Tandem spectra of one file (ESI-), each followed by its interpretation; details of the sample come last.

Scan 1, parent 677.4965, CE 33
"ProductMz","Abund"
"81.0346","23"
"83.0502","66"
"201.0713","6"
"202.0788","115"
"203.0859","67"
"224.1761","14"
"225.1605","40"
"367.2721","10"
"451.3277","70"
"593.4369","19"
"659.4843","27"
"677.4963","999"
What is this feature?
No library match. No confident formula. By mass alone: 83.0502 C5H7O-, 81.0346 C5H5O-. Eluted at 3.7 min.

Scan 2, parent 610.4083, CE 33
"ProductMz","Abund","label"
"59.0140","125","C2H3O2-"
"78.9590","91","O3P-"
"201.0691","45",""
"202.0788","999",""
"203.0866","484",""
"224.0701","68","C7H15NO5P-"
"296.0075","29",""
"311.2954","602","C20H39O2-"
"319.2323","32",""
"536.3712","570","C27H55NO7P- loss of C3H6O2"
"610.4139","235","precursor"
What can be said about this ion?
Ion formula probably C30H61NO9P-. Eluted at 3.8 min.

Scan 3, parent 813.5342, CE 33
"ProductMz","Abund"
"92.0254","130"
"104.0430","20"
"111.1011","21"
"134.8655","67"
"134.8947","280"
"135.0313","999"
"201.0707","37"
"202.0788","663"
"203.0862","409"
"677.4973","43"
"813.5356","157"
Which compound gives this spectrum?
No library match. No confident formula. By mass alone: 135.0313 C5H3N4O-, 92.0254 C4H2N3-. Eluted at 3.8 min.

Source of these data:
Acquired on: Thermo Orbitrap Exploris 120
Study design: Tests whether loss of TIGAR in intestinal epithelium changes glycolysis and pentose phosphate pathway metabolites in mouse colon. Colon tissue from floxed control and epithelium-specific TIGAR knockout mice was compared with and without DSS-induced colitis, 3 mice per group.
Sample metadata: run type: pooled QC; chromatography: HILIC; ACQUITY UPLC BEH Amide (150 x 2.1 mm, 1.7 μm); material: Colon
Title: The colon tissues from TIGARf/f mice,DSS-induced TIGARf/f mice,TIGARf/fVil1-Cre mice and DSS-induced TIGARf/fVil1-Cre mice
